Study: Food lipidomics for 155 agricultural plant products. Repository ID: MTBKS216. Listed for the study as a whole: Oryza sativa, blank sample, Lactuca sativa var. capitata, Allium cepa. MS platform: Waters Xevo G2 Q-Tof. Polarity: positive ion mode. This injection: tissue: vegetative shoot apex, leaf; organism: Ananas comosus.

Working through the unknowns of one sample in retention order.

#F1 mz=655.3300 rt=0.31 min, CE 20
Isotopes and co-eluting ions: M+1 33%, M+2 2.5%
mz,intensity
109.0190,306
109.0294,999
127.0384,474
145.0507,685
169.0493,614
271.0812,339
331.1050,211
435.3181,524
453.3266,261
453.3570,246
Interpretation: Low-mass fragments fit 109.0294 C6H5O2+. Candidate ion formulas, none certain: C36H46F3N4O2S+ 0.12. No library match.

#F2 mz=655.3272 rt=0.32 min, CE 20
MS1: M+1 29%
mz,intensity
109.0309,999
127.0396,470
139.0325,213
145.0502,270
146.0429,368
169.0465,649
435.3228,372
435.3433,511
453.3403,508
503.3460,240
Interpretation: Low-mass fragments fit 127.0396 C6H7O3+. Candidate ion formulas, none certain: C36H46F3N4O2S+ 0.08. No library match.

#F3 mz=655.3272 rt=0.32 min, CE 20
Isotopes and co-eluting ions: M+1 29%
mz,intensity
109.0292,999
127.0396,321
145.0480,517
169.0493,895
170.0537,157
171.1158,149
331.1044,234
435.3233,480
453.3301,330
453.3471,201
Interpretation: Low-mass fragments fit 127.0396 C6H7O3+, 109.0292 C6H5O2+. Candidate ion formulas, none certain: C36H46F3N4O2S+ 0.09. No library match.

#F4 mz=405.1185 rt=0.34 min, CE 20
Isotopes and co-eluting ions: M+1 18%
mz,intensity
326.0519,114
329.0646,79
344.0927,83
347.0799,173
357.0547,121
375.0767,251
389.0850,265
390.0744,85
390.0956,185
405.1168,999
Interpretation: [M+H]+ of C20H20O9; a weak lead is COc1cc(-c2oc3cc(O)c(OC)c(O)c3c(=O)c2OC)cc(OC)c1OC or something close to it.

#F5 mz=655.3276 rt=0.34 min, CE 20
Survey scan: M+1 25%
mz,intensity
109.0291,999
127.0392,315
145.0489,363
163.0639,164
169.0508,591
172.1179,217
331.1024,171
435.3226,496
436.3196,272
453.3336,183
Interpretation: Low-mass fragments fit 109.0291 C6H5O2+. No confident formula. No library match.

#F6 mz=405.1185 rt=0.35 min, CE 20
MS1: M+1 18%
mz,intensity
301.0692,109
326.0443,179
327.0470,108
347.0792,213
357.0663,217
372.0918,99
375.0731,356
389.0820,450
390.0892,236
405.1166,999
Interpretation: Best ion formula, uncertain: C20H21O9+.

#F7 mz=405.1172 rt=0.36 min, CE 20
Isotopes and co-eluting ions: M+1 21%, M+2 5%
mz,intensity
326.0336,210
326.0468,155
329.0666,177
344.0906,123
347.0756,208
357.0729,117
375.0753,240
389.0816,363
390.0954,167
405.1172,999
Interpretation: Ion formula C20H21O9+; adduct and structure open.

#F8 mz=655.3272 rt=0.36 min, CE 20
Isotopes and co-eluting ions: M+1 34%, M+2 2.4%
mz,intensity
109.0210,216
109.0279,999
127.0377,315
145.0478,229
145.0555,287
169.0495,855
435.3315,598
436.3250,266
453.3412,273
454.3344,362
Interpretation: Candidate ion formulas, none certain: C36H46F3N4O2S+ 0.16. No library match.

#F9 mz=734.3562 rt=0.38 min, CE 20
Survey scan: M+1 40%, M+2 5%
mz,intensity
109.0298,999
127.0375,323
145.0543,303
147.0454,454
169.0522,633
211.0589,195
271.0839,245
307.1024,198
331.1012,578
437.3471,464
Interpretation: Reads as multiply charged ion. Another ion of the same compound would help confirm this. Estimated probability 0.90.

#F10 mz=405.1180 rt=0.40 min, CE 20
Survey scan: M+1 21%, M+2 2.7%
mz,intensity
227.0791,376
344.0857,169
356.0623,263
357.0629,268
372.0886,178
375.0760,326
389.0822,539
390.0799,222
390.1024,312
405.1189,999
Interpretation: Ion formula C20H21O9+; adduct and structure open. Much of the strong signal is not assigned to this ion.

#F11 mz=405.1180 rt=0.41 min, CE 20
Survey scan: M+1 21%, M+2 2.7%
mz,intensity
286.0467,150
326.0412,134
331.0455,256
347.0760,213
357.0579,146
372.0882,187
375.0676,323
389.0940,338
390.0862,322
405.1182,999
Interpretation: Ion formula C20H21O9+; adduct and structure open.

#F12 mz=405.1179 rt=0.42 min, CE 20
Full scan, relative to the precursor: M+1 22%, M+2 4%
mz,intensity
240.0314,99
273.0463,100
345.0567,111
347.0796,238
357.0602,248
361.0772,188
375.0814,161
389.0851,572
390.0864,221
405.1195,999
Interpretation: [M+H]+ of C20H20O9; a weak lead is COc1cc(-c2oc3cc(O)c(OC)c(O)c3c(=O)c2OC)cc(OC)c1OC or something close to it.

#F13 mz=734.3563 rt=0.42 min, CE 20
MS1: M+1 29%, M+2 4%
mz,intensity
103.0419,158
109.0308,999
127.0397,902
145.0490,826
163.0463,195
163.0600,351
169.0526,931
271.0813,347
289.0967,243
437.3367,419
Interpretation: Reads as multiply charged ion. Another ion of the same compound would help confirm this. Estimated probability 0.90.

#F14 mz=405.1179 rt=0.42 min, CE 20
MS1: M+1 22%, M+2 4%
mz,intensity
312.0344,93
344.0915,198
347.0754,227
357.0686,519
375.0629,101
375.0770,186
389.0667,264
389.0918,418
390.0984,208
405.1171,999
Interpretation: Likely formula C20H20O9 ([M+H]+, ion C20H21O9+). Much of the strong signal is not assigned to this ion.

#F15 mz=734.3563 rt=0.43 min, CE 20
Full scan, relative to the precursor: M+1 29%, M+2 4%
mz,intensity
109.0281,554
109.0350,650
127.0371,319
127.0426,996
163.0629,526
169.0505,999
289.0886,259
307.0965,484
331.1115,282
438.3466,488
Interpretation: Reads as multiply charged ion. Another ion of the same compound would help confirm this. Estimated probability 0.90.

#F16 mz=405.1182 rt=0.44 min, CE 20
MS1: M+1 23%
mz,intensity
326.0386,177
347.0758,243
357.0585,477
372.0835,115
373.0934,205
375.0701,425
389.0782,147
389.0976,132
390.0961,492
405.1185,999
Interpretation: Likely formula C20H20O9 ([M+H]+, ion C20H21O9+). Estimated probability 0.84.
Annotated peaks: 405.1185 precursor; 390.0961 C19H18O9+•; 375.0701 C18H15O9+ (C2H6 lost); 373.0934 C19H17O8+ (CH4O lost); 372.0835 C19H16O8+•; 357.0585 C18H13O8+ (C2H8O lost); 347.0758 C17H15O8+ (C3H6O lost)

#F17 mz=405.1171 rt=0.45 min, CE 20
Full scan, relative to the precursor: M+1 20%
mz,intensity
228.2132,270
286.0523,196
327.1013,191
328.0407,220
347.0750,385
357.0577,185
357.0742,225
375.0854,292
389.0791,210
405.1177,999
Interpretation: Ion formula C20H21O9+; adduct and structure open. A better scan would help confirm this. Much of the strong signal is not assigned to this ion.

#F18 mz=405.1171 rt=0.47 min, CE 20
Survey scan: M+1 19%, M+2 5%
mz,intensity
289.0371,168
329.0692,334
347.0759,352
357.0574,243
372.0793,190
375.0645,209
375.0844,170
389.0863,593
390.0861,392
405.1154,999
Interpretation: [M+H]+ of C20H20O9; a weak lead is COc1cc(-c2oc3cc(O)c(OC)c(O)c3c(=O)c2OC)cc(OC)c1OC or something close to it.

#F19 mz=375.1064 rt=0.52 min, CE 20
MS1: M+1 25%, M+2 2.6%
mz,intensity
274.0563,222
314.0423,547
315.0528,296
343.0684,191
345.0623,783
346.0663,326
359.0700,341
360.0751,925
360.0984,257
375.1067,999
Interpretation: Best ion formula, uncertain: C19H19O8+.

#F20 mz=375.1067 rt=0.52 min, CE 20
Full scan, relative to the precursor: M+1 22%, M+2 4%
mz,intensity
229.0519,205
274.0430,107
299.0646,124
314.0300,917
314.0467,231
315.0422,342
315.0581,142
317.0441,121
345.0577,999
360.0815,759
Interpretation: Likely formula C19H18O8 ([M+H]+, ion C19H19O8+).

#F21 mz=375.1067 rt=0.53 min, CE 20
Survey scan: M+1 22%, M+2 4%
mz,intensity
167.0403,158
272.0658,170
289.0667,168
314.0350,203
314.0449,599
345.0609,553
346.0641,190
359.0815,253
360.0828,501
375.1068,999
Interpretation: Ion formula C19H19O8+; adduct and structure open.

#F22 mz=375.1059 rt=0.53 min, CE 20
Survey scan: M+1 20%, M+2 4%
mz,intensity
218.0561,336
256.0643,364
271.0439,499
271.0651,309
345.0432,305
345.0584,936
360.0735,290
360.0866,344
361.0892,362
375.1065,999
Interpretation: Best ion formula, uncertain: C19H19O8+.

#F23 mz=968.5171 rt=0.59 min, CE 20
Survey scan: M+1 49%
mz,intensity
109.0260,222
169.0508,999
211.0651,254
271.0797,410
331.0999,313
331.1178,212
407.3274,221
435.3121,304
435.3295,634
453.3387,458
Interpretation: Best ion formula, uncertain: C49H78NO18+. Estimated probability 0.68.
Annotated peaks: 435.3295 C23H47O7+; 435.3121 C26H43O5+; 331.1178 C18H19O6+; 331.0999 C24H13NO+•; 271.0797 C12H15O7+

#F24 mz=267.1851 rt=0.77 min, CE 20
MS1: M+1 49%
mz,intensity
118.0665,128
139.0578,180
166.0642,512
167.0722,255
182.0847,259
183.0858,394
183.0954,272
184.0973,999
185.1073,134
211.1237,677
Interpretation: Neutral losses: C4H8 to 211.1237. No confident formula. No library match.

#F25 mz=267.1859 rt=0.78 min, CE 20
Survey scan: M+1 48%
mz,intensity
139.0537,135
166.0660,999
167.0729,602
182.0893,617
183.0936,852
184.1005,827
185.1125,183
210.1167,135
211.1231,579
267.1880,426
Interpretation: Neutral losses: C4H8 to 211.1231. No confident formula. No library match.

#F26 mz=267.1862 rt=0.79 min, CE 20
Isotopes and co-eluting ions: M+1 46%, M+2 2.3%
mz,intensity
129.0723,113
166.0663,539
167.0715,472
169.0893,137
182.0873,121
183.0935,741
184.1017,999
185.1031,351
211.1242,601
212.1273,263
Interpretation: Neutral losses: C4H8 to 211.1242. No confident formula. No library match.

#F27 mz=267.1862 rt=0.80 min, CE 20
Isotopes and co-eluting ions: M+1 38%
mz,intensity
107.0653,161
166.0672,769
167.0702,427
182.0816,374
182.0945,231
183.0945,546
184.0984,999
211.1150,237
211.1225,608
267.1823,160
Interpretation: Ion formula C18H23N2+; adduct and structure open. A better scan would help confirm this. Much of the strong signal is not assigned to this ion.

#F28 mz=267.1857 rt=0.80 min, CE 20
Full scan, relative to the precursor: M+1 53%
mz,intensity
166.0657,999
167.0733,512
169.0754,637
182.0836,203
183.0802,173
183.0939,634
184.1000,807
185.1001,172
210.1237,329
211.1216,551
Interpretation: No confident formula. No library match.

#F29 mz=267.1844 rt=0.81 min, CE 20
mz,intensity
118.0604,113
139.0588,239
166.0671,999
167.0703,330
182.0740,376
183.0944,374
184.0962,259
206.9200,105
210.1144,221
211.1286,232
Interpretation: Likely formula C18H22N2 ([M+H]+, ion C18H23N2+). Much of the strong signal is not assigned to this ion.

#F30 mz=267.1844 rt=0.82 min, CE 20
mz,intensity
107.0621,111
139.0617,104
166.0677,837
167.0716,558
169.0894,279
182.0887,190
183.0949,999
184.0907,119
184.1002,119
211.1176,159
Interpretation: Ion formula C18H23N2+; adduct and structure open. A better scan would help confirm this. Much of the strong signal is not assigned to this ion.
